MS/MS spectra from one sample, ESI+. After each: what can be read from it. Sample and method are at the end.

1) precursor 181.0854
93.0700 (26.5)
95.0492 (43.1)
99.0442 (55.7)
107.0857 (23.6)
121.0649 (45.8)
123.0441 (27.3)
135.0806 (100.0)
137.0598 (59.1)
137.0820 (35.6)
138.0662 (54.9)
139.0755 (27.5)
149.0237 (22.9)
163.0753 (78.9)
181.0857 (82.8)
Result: Likely formula C10H12O3 ([M+H]+, ion C10H13O3+). RT 0.6 min.
Structure candidates for C10H12O3 [M+H]+, most likely first: Coniferyl alcohol, COc1cc(C=CCO)ccc1O 0.06; something else 0.94
Assigned peaks: m/z 93.0700 C7H9+; m/z 95.0492 C6H7O+; m/z 99.0442 C5H7O2+; m/z 107.0857 C8H11+; m/z 121.0649 C8H9O+; m/z 123.0441 C7H7O2+; m/z 135.0806 C9H11O+; m/z 137.0598 C8H9O2+; m/z 139.0755 C8H11O2+; m/z 163.0753 C10H11O2+; m/z 181.0857 C10H13O3+ precursor

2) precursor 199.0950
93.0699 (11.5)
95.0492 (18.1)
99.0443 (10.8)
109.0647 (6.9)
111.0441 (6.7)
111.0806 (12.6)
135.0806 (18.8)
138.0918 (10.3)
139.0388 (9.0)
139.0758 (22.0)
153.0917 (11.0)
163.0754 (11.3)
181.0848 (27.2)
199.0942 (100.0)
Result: Tentative composition C8H16NaO4+. This ion alone may not settle the call. RT 0.5 min.

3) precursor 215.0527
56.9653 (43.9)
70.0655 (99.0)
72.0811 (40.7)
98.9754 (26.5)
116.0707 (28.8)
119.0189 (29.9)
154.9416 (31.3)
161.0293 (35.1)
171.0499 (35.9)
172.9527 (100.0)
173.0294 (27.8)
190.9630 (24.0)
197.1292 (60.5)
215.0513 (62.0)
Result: Unassigned. RT 0.4 min.

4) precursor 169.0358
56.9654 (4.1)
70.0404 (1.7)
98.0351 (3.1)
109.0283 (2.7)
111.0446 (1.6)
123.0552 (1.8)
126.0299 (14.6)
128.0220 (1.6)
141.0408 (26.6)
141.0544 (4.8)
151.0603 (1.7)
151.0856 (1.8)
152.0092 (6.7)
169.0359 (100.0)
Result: Likely Uric acid, O=c1[nH]c(=O)c2[nH]c(O)nc2[nH]1 (C5H4N4O3, [M+H]+). Class: Imidazopyrimidines. RT 0.4 min.
Structure candidates for C5H4N4O3 [M+H]+, most likely first: Uric acid, O=c1[nH]c(=O)c2[nH]c(O)nc2[nH]1 0.84; 2,4-dihydro-1H-pyrazolo[4,3-d]pyrimidine-3,5,7-trione, O=c1[nH]c(=O)c2[nH][nH]c(=O)c2[nH]1 0.04; something else 0.12
Assigned peaks: m/z 98.0351 C3H4N3O+; m/z 126.0299 C4H4N3O2+; m/z 141.0408 C4H5N4O2+; m/z 169.0359 C5H5N4O3+ precursor

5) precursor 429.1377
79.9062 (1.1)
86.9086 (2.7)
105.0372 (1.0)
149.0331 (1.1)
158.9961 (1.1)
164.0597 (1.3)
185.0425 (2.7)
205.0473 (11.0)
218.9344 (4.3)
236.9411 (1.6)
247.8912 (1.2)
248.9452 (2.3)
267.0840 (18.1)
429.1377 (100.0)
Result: Tentatively COc1cc(C(O)C(O)CO)cc(OC)c1OC1OC(CO)C(O)C(O)C1O or a related isomer (C17H26O11, [M+Na]+). A better scan would help confirm this. RT 0.3 min.
Structure candidates for C17H26O11 [M+Na]+, most likely first: COc1cc(C(O)C(O)CO)cc(OC)c1OC1OC(CO)C(O)C(O)C1O 0.55; something else 0.45
Assigned peaks: m/z 185.0425 C6H10NaO5+; m/z 205.0473 C9H10NaO4+; m/z 267.0840 C11H16NaO6+; m/z 429.1377 C17H26NaO11+ precursor

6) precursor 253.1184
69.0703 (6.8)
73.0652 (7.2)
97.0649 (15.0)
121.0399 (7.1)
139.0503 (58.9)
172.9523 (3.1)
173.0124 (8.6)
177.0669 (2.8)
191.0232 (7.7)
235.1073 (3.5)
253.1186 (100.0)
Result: Likely formula C12H16N2O4 ([M+H]+, ion C12H17N2O4+). RT 0.5 min.
Assigned peaks: m/z 69.0703 C5H9+; m/z 73.0652 C4H9O+; m/z 97.0649 C6H9O+; m/z 121.0399 C6H5N2O+; m/z 139.0503 C6H7N2O2+; m/z 177.0669 C9H9N2O2+; m/z 235.1073 C12H15N2O3+; m/z 253.1186 C12H17N2O4+ precursor

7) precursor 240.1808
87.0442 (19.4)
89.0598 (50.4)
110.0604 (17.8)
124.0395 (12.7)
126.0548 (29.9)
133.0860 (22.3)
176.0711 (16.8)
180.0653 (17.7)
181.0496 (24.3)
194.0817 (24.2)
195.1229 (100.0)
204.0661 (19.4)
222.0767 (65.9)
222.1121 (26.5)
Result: Composition C10H26NO5+; not identified further. A better scan would help confirm this. RT 0.5 min.

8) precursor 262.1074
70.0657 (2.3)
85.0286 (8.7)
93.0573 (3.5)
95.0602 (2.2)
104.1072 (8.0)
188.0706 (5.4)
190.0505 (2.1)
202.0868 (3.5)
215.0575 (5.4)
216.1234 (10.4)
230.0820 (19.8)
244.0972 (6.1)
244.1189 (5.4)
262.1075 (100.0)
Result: Tentative composition C14H16NO4+. A better scan would help confirm this. RT 0.5 min.
Assigned peaks: m/z 70.0657 C4H8N+; m/z 85.0286 C4H5O2+; m/z 93.0573 C6H7N+•; m/z 188.0706 C11H10NO2+; m/z 190.0505 C10H8NO3+; m/z 202.0868 C12H12NO2+; m/z 215.0575 C12H9NO3+•; m/z 230.0820 C13H12NO3+; m/z 244.0972 C14H14NO3+; m/z 262.1075 C14H16NO4+ precursor

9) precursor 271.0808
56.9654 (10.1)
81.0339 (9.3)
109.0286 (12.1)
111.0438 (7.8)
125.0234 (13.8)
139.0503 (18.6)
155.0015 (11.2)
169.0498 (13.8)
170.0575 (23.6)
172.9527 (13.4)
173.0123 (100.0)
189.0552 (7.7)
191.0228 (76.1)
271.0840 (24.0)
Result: Neutral losses: C6H10O4 to 125.0234, C6H10O5 to 109.0286. Low-mass fragments fit 169.0498 C8H9O4+, 139.0503 C6H7N2O2+, 125.0234 C6H5O3+, 109.0286 C6H5O2+, 81.0339 C5H5O+. RT 0.5 min.

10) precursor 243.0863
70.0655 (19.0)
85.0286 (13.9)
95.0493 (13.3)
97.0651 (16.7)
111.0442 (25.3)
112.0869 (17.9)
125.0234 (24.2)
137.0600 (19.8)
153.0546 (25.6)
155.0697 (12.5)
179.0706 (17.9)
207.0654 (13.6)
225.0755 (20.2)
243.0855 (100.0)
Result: Neutral losses: H2O to 225.0755, 2 H2O to 207.0654, CH2O2 + H2O to 179.0706, C5H8O4 to 111.0442. Low-mass fragments fit 153.0546 C8H9O3+, 137.0600 C8H9O2+, 125.0234 C6H5O3+, 112.0869 C5H10N3+, 111.0442 C6H7O2+, 97.0651 C6H9O+, 95.0493 C6H7O+, 85.0286 C4H5O2+, 70.0655 C4H8N+. Possible markers: 70.0655 (proline immonium). RT 0.5 min.

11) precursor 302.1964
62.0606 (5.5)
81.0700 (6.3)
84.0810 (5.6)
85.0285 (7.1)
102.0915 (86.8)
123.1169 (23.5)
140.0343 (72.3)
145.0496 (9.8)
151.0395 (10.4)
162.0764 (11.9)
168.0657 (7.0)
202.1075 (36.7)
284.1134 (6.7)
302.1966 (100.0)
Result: [M+H]+ of C15H27NO5; best candidate, uncertain: CC1(C)CC(O)CC(C)(C)N1CCOC(=O)CCC(=O)O. A better scan would help confirm this. RT 0.5 min.
Structure candidates for C15H27NO5 [M+H]+, most likely first: CC1(C)CC(O)CC(C)(C)N1CCOC(=O)CCC(=O)O 0.69; something else 0.31
Assigned peaks: m/z 62.0606 C2H8NO+; m/z 81.0700 C6H9+; m/z 84.0810 C5H10N+; m/z 85.0285 C4H5O2+; m/z 102.0915 C5H12NO+; m/z 123.1169 C9H15+; m/z 140.0343 C6H6NO3+; m/z 145.0496 C6H9O4+; m/z 151.0395 C8H7O3+; m/z 162.0764 C6H12NO4+; m/z 202.1075 C9H16NO4+; m/z 302.1966 C15H28NO5+ precursor

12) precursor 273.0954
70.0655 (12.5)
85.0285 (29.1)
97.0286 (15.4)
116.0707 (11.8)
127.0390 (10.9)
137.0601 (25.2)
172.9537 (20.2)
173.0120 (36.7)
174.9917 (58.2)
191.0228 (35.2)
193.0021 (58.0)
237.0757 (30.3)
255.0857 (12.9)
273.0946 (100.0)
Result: Likely calcium adduct ion: CaC6H21N2O7+. RT 0.4 min.

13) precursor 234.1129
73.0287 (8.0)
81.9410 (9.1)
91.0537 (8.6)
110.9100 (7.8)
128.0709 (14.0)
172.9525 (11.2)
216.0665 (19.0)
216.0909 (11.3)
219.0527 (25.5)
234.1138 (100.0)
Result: Tentative composition C13H16NO3+. This ion alone may not settle the call. RT 0.5 min.

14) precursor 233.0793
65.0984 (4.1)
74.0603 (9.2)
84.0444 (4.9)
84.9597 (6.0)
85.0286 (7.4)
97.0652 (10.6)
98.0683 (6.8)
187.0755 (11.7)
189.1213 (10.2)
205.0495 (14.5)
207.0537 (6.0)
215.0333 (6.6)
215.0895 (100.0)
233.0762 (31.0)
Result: Low-mass fragments fit 97.0652 C6H9O+, 85.0286 C4H5O2+, 74.0603 C3H8NO+. RT 0.5 min.

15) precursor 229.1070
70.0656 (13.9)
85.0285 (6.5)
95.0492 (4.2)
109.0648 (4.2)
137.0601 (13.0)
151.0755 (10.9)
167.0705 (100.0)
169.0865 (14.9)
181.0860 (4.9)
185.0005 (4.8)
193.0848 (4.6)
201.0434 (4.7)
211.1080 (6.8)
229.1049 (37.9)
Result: Neutral losses: C2H4O2 to 169.0865. Low-mass fragments fit 169.0865 C9H13O3+, 137.0601 C8H9O2+, 85.0285 C4H5O2+, 70.0656 C4H8N+. RT 0.6 min.

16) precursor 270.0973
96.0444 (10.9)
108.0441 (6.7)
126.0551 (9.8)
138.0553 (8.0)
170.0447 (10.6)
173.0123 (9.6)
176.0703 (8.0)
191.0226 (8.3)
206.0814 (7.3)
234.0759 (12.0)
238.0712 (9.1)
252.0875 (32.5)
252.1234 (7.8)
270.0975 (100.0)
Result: Composition C12H16NO6+; not identified further. A better scan would help confirm this. RT 0.4 min.
Assigned peaks: m/z 96.0444 C5H6NO+; m/z 108.0441 C6H6NO+; m/z 126.0551 C6H8NO2+; m/z 138.0553 C7H8NO2+; m/z 170.0447 C7H8NO4+; m/z 176.0703 C10H10NO2+; m/z 206.0814 C11H12NO3+; m/z 234.0759 C12H12NO4+; m/z 238.0712 C11H12NO5+; m/z 252.0875 C12H14NO5+; m/z 270.0975 C12H16NO6+ precursor

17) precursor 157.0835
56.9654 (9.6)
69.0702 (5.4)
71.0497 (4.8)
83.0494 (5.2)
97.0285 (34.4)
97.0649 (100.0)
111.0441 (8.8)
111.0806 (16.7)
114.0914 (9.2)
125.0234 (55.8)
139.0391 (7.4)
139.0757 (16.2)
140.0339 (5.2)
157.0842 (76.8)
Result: Tentative composition C6H14NaO3+. The call may need more than this one scan. RT 0.5 min.

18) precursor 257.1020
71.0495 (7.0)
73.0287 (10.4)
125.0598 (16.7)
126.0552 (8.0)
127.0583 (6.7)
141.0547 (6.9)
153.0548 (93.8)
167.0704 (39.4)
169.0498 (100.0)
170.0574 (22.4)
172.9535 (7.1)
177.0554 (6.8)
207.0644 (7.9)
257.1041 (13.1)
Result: Tentative composition C12H17O6+. RT 0.4 min.
Assigned peaks: m/z 71.0495 C4H7O+; m/z 73.0287 C3H5O2+; m/z 125.0598 C7H9O2+; m/z 141.0547 C7H9O3+; m/z 153.0548 C8H9O3+; m/z 167.0704 C9H11O3+; m/z 169.0498 C8H9O4+; m/z 170.0574 C8H10O4+•; m/z 177.0554 C10H9O3+; m/z 257.1041 C12H17O6+ precursor

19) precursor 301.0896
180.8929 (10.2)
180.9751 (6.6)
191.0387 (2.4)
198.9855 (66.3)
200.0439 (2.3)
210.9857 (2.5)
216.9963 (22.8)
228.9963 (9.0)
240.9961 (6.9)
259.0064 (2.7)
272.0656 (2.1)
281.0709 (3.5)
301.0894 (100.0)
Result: Ranked ion formulas (unconfirmed): C17H17O3S+ (45% of fragment height); C11H18NaO8+ (51% of fragment height). RT 0.3 min.

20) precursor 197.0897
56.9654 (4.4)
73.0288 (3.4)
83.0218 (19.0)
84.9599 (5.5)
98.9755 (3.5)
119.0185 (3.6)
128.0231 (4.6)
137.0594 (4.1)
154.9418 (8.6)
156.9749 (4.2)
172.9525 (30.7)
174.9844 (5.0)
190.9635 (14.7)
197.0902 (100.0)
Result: Low-mass fragments fit 73.0288 C3H5O2+. RT 0.3 min.

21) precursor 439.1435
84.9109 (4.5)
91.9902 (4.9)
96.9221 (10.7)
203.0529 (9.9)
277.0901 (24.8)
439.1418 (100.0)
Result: Likely formula C15H28O13 ([M+Na]+, ion C15H28NaO13+). A better scan would help confirm this. RT 0.4 min.
Assigned peaks: m/z 203.0529 C6H12NaO6+; m/z 277.0901 C9H18NaO8+; m/z 439.1418 C15H28NaO13+ precursor

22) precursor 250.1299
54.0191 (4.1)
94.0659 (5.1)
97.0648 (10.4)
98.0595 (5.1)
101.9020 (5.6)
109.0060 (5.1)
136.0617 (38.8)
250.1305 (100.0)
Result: Likely formula C11H15N5O2 ([M+H]+, ion C11H16N5O2+). A better scan would help confirm this. RT 0.6 min.
Assigned peaks: m/z 94.0659 C6H8N+; m/z 97.0648 C6H9O+; m/z 98.0595 C5H8NO+; m/z 136.0617 C5H6N5+; m/z 250.1305 C11H16N5O2+ precursor

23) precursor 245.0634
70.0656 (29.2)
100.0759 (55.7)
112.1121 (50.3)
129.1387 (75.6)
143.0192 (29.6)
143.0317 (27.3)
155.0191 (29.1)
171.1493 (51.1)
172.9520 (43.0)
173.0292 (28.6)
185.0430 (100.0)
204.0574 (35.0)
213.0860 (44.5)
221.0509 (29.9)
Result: Neutral losses: C2H4O2 to 185.0430. Low-mass fragments fit 70.0656 C4H8N+. Possible markers: 70.0656 (proline immonium). RT 0.3 min.

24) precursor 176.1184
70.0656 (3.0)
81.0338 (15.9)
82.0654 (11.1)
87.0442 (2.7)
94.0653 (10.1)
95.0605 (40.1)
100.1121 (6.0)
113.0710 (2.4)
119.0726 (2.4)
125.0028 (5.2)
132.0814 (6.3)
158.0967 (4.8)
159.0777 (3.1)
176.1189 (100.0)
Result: Likely formula C10H13N3 ([M+H]+, ion C10H14N3+). RT 0.6 min.
Assigned peaks: m/z 70.0656 C4H8N+; m/z 82.0654 C5H8N+; m/z 94.0653 C6H8N+; m/z 95.0605 C5H7N2+; m/z 132.0814 C9H10N+; m/z 176.1189 C10H14N3+ precursor

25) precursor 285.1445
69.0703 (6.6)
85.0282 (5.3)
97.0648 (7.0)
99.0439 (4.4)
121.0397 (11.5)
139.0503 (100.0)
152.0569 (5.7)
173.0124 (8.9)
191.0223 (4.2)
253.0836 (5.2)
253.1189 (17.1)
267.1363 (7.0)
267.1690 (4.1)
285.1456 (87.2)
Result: Likely Palythene, CC=CNC1=C(OC)C(=NCC(=O)O)CC(O)(CO)C1 (C13H20N2O5, [M+H]+). Class: Carboxylic acids and derivatives. A better scan would help confirm this. RT 0.4 min.
Structure candidates for C13H20N2O5 [M+H]+, most likely first: Palythene, CC=CNC1=C(OC)C(=NCC(=O)O)CC(O)(CO)C1 0.89; something else 0.11
Assigned peaks: m/z 69.0703 C5H9+; m/z 85.0282 C4H5O2+; m/z 97.0648 C6H9O+; m/z 99.0439 C5H7O2+; m/z 121.0397 C6H5N2O+; m/z 139.0503 C6H7N2O2+; m/z 253.1189 C12H17N2O4+; m/z 285.1456 C13H21N2O5+ precursor

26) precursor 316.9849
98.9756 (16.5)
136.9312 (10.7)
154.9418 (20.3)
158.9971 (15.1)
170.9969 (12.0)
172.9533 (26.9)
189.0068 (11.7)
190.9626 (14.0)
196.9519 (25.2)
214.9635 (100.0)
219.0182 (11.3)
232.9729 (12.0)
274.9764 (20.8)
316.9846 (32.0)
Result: Reads as inorganic or metal-containing ion. RT 0.4 min.

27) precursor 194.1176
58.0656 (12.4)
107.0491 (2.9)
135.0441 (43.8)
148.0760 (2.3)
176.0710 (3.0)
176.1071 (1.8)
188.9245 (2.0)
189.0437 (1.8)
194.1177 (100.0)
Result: Tentatively (4-carboxyphenyl)methyl-trimethylazanium, C[N+](C)(C)Cc1ccc(C(=O)O)cc1 or a related isomer (C11H16NO2, [M]+). RT 0.6 min.
Structure candidates for C11H16NO2 [M]+, most likely first: (4-carboxyphenyl)methyl-trimethylazanium, C[N+](C)(C)Cc1ccc(C(=O)O)cc1 0.50; (3-carboxyphenyl)methyl-trimethylazanium, C[N+](C)(C)Cc1cccc(C(=O)O)c1 0.06; something else 0.44
Assigned peaks: m/z 58.0656 C3H8N+; m/z 107.0491 C7H7O+; m/z 135.0441 C8H7O2+; m/z 148.0760 C9H10NO+; m/z 176.1071 C11H14NO+; m/z 194.1177 C11H16NO2+ precursor

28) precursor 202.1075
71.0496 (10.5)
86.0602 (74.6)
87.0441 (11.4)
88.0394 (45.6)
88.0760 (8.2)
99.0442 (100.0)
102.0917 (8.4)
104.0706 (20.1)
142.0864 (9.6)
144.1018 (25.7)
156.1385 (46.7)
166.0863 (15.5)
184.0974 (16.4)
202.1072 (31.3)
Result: Likely 4-(4-oxopentanoylamino)butanoic acid, CC(=O)CCC(=O)NCCCC(=O)O (C9H15NO4, [M+H]+). Class: Carboxylic acids and derivatives. RT 0.5 min.
Structure candidates for C9H15NO4 [M+H]+, most likely first: 4-(4-oxopentanoylamino)butanoic acid, CC(=O)CCC(=O)NCCCC(=O)O 0.75; something else 0.25
Assigned peaks: m/z 71.0496 C4H7O+; m/z 86.0602 C4H8NO+; m/z 87.0441 C4H7O2+; m/z 88.0394 C3H6NO2+; m/z 88.0760 C4H10NO+; m/z 99.0442 C5H7O2+; m/z 102.0917 C5H12NO+; m/z 104.0706 C4H10NO2+; m/z 142.0864 C7H12NO2+; m/z 144.1018 C7H14NO2+; m/z 166.0863 C9H12NO2+; m/z 184.0974 C9H14NO3+; m/z 202.1072 C9H16NO4+ precursor

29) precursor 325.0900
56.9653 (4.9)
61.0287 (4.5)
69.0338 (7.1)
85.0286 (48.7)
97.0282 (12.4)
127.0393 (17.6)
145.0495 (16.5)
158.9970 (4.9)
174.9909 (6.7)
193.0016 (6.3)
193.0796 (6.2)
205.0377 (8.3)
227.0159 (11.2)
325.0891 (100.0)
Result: Low-mass fragments fit 127.0393 C6H7O3+, 97.0282 C5H5O2+, 85.0286 C4H5O2+, 69.0338 C4H5O+, 61.0287 C2H5O2+. RT 0.4 min.

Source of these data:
Organism or sample type: Homo sapiens
MS platform: Q Exactive
Study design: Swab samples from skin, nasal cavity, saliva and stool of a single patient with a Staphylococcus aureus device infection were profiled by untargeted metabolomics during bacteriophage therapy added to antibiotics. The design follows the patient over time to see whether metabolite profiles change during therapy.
Treatment: bacteriophage therapy with antibiotics
Time: day 11
Method: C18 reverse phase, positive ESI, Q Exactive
Material: skin swab
Clinical group: Staphylococcus aureus device infection
Extract: ethanol-water (1:1)
Title: Bacteriophage
Repository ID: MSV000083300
